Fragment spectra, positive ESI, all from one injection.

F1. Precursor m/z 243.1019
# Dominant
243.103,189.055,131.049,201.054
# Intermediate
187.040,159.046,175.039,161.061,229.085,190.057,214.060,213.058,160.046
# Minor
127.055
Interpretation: Composition C15H15O3+; not identified further. This scan alone may not settle the call. RT = 127 s.
Peaks: 131.049 = C9H7O+ | 175.039 = C10H7O3+ loss of C5H8 | 187.040 = C11H7O3+ loss of C4H8 | 201.054 = C12H9O3+ loss of C3H6 | 229.085 = C14H13O3+ loss of CH2 | 243.103 = C15H15O3+ precursor
Ranked candidates: Meranzin, COc1ccc2ccc(=O)oc2c1CC(O)C(C)(C)O as [M+H-2H2O]+ (0.06) | Auraptenol, C=C(C)C(O)Cc1c(OC)ccc2ccc(=O)oc12 as [M+H-H2O]+ (0.05) | none of these (0.89)

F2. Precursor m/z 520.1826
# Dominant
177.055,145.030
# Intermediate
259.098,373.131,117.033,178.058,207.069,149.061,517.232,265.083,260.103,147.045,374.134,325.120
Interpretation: Ion C25H30NO11+, likely [M+H]+ of C25H29NO11; structure open. Likely class: Carboxylic acids and derivatives. This scan alone may not settle the call. RT = 129 s.
Peaks: 117.033 = C8H5O+ | 147.045 = C9H7O2+ | 177.055 = C10H9O3+ | 259.098 = C18H13NO+• | 373.131 = C23H19NO4+•
Ranked candidates for C25H29NO11 [M+H]+: COc1cc(C(O)C(CO)Oc2ccc(C=CC(=O)NC(CCC(=O)O)C(=O)O)cc2OC)ccc1O (in silico) (0.19) | none of these (0.81)

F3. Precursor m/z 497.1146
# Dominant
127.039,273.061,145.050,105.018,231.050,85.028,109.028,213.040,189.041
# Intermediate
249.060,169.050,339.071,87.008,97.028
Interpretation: Best ion formula, uncertain: C18H25O16+. RT = 140 s.
Peaks: 85.028 = C4H5O2+ | 87.008 = C3H3O3+ | 97.028 = C5H5O2+ | 105.018 = C3H5O4+ | 109.028 = C6H5O2+ | 127.039 = C6H7O3+ | 145.050 = C6H9O4+ | 169.050 = C8H9O4+ | 213.040 = C9H9O6+ | 231.050 = C9H11O7+ | 249.060 = C9H13O8+ | 273.061 = C11H13O8+ | 339.071 = C15H15O9+

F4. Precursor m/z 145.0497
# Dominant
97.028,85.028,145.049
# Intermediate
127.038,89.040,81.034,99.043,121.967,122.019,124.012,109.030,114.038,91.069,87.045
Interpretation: Composition C6H9O4+; not identified further. This scan alone may not settle the call. RT = 147 s.
Peaks: 81.034 = C5H5O+ loss of CH2O2 + H2O | 85.028 = C4H5O2+ loss of C2H4O2 | 97.028 = C5H5O2+ loss of CH4O2 | 99.043 = C5H7O2+ loss of CH2O2 | 145.049 = C6H9O4+ precursor

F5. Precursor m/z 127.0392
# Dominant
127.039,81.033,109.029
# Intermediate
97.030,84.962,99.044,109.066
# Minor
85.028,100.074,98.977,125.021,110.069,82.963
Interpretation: Composition C6H7O3+; not identified further. This scan alone may not settle the call. RT = 145 s.
Peaks: 81.033 = C5H5O+ loss of CH2O2 | 85.028 = C4H5O2+ loss of C2H2O | 99.044 = C5H7O2+ loss of CO | 109.029 = C6H5O2+ loss of H2O | 127.039 = C6H7O3+ precursor

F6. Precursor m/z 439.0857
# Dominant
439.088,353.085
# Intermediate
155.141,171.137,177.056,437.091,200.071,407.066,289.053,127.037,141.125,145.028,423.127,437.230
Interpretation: Precursor loses C3H2O3 to 353.085. No formula scored well. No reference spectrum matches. RT = 131 s

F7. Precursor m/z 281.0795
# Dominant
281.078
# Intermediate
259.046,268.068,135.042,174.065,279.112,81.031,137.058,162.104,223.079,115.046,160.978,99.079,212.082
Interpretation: Best ion formula, uncertain: C15H14NaO4+. This scan alone may not settle the call. RT = 136 s

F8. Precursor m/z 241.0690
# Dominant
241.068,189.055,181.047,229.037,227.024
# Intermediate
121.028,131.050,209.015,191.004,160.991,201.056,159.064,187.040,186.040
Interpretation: Probably not a sample metabolite as such: calcium adduct ion, CaC9H17N2OS+. RT = 144 s

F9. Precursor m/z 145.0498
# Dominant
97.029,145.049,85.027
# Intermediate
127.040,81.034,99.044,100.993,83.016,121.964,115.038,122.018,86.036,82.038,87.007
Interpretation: Composition C6H9O4+; not identified further. This scan alone may not settle the call. RT = 145 s.
Peaks: 81.034 = C5H5O+ loss of CH2O2 + H2O | 87.007 = C3H3O3+ loss of C3H6O | 97.029 = C5H5O2+ loss of CH4O2 | 99.044 = C5H7O2+ loss of CH2O2 | 115.038 = C5H7O3+ loss of CH2O | 145.049 = C6H9O4+ precursor

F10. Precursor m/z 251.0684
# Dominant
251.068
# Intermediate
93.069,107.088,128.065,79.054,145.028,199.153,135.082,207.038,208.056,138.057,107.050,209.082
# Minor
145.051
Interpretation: Small ions: 107.050 C7H7O+, 79.054 C6H7+. No formula scored well. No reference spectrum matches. RT = 126 s

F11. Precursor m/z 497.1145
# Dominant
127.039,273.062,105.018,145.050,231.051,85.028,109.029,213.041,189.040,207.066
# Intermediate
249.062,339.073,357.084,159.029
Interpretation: Best ion formula, uncertain: C18H25O16+. RT = 146 s.
Peaks: 85.028 = C4H5O2+ | 105.018 = C3H5O4+ | 109.029 = C6H5O2+ | 127.039 = C6H7O3+ | 145.050 = C6H9O4+ | 159.029 = C6H7O5+ | 189.040 = C7H9O6+ | 207.066 = C11H11O4+

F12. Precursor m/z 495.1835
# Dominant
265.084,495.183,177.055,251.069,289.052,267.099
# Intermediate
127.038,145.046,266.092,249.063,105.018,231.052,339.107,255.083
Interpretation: Ion C22H32NaO11+, likely [M+Na]+ of C22H32O11; structure open. This scan alone may not settle the call. RT = 130 s.
Peaks: 105.018 = C3H5O4+ | 127.038 = C6H7O3+ | 145.046 = C4H10NaO4+ | 177.055 = C10H9O3+ | 251.069 = C16H11O3+ | 255.083 = C10H16NaO6+ | 267.099 = C15H16NaO3+ | 289.052 = C9H14NaO9+ | 339.107 = C16H19O8+ | 495.183 = C22H32NaO11+ precursor

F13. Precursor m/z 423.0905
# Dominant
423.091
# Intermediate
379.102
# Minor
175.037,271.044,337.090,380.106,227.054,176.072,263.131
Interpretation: Composition C17H20NaO11+; not identified further. This scan alone may not settle the call. RT = 139 s

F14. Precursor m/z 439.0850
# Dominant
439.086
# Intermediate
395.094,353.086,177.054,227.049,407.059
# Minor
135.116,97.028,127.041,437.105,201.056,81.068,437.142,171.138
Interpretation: Best ion formula, uncertain: C17H20NaO12+. RT = 132 s.
Peaks: 97.028 = C5H5O2+ | 135.116 = C10H15+ | 177.054 = C10H9O3+ | 353.086 = C16H17O9+ loss of CH3NaO3 | 395.094 = C16H20NaO10+ loss of CO2 | 407.059 = C16H16NaO11+ loss of CH4O | 439.086 = C17H20NaO12+ precursor

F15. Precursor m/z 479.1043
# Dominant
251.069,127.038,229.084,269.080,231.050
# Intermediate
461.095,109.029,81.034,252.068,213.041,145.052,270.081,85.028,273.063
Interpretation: Small ions: 109.029 C6H5O2+, 85.028 C4H5O2+, 81.034 C5H5O+. No formula scored well. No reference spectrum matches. RT = 139 s

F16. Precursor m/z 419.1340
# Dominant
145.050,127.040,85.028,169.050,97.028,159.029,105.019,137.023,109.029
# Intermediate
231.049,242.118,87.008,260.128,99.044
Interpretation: Best ion formula, uncertain: C21H23O9+. RT = 149 s.
Peaks: 85.028 = C4H5O2+ | 87.008 = C3H3O3+ | 97.028 = C5H5O2+ | 99.044 = C5H7O2+ | 105.019 = C3H5O4+ | 127.040 = C6H7O3+ | 137.023 = C7H5O3+ | 145.050 = C6H9O4+ | 159.029 = C6H7O5+ | 169.050 = C8H9O4+ | 231.049 = C9H11O7+

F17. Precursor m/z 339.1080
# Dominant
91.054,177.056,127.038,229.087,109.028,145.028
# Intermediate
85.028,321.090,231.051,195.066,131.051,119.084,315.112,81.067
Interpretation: Best ion formula, uncertain: C16H19O8+. RT = 131 s.
Peaks: 85.028 = C4H5O2+ | 91.054 = C7H7+ | 109.028 = C6H5O2+ | 119.084 = C9H11+ | 127.038 = C6H7O3+ | 145.028 = C9H5O2+

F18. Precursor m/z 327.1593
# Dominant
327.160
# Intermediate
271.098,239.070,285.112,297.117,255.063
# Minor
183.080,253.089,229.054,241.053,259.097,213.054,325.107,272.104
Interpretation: Ion C20H23O4+, likely [M+H]+ of C20H22O4; structure open. RT = 130 s

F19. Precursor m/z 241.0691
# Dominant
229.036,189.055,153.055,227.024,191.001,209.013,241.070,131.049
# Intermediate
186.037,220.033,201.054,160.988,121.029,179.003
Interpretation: Probably not a sample metabolite as such: calcium adduct ion, CaC9H17N2OS+. RT = 145 s

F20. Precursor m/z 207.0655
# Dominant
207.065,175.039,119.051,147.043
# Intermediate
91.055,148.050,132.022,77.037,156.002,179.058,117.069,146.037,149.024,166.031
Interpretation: Composition C11H11O4+; not identified further. RT = 148 s

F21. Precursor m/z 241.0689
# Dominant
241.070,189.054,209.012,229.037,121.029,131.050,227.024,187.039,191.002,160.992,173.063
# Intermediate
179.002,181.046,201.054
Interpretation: Probably not a sample metabolite as such: calcium adduct ion, CaC9H17N2OS+. RT = 139 s

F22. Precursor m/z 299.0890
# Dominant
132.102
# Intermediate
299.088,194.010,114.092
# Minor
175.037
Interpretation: Best ion formula, uncertain: C15H16NaO5+. This scan alone may not settle the call. Some main peaks are unassigned, so the spectrum may be mixed. RT = 136 s

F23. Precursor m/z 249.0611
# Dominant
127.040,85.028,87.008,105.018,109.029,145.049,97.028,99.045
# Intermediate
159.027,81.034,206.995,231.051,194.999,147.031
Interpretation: Composition C9H13O8+; not identified further. RT = 139 s.
Peaks: 81.034 = C5H5O+ | 85.028 = C4H5O2+ | 87.008 = C3H3O3+ | 97.028 = C5H5O2+ | 99.045 = C5H7O2+ | 105.018 = C3H5O4+ | 109.029 = C6H5O2+ | 145.049 = C6H9O4+

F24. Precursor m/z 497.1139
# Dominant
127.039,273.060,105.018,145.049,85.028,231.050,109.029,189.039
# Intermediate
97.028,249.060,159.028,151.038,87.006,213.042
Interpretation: Best ion formula, uncertain: C18H25O16+. RT = 141 s.
Peaks: 85.028 = C4H5O2+ | 97.028 = C5H5O2+ | 105.018 = C3H5O4+ | 109.029 = C6H5O2+ | 127.039 = C6H7O3+ | 145.049 = C6H9O4+ | 151.038 = C8H7O3+ | 159.028 = C6H7O5+ | 189.039 = C7H9O6+ | 231.050 = C9H11O7+ | 249.060 = C9H13O8+ | 273.060 = C11H13O8+

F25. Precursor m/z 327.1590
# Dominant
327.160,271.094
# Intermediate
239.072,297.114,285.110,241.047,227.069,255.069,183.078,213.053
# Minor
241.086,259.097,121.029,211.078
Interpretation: Composition C20H23O4+; not identified further. This scan alone may not settle the call. RT = 132 s

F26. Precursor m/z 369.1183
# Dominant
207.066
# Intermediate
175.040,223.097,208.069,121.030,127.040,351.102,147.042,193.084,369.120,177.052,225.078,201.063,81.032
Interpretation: Ion C17H21O9+, likely [M+H]+ of C17H20O9; structure open. RT = 148 s.
Peaks: 175.040 = C10H7O3+ | 207.066 = C11H11O4+ | 369.120 = C17H21O9+ precursor

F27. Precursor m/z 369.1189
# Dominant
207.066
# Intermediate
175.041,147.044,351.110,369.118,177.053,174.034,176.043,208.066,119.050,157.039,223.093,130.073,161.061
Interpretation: Ion C17H21O9+, likely [M+H]+ of C17H20O9; structure open. RT = 138 s.
Peaks: 119.050 = C8H7O+ | 147.044 = C9H7O2+ | 207.066 = C11H11O4+ | 369.118 = C17H21O9+ precursor
Ranked candidates for C17H22O10 [M+H-H2O]+: Sinapoylhexoside, COc1cc(C=CC(=O)OC2OC(CO)C(O)C(O)C2O)cc(OC)c1O (0.10) | none of these (0.90)

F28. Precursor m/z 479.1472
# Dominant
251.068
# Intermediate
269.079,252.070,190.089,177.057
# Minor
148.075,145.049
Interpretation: Best ion formula, uncertain: C28H24NaO6+. This scan alone may not settle the call. RT = 138 s.
Peaks: 145.049 = C6H9O4+ | 251.068 = C14H12NaO3+ | 269.079 = C16H13O4+

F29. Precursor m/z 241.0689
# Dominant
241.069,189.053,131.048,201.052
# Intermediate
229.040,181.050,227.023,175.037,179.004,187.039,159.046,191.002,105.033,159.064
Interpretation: Best ion formula, uncertain: C9H14NaO6+. This scan alone may not settle the call. RT = 138 s

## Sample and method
Organism: Citrus sinensis
MS platform: maXis 4G
Preparation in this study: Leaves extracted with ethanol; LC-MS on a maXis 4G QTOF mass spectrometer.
Material: leaf
Method: maXis 4G LC-MS
Extract: ethanol
Dataset: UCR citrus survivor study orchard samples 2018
